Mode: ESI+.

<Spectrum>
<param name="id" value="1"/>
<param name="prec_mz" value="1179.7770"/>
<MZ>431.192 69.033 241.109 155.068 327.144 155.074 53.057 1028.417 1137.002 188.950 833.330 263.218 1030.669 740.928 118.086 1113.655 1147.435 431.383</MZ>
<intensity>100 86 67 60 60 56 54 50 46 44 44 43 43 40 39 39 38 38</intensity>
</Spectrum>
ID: Likely multiply charged ion. This ion alone may not settle the call. (p = 0.90) The spectrum may be mixed. It comes off at 26.0 min. Collision energy 15.

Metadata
Instrument: Waters SYNAPT G2-S
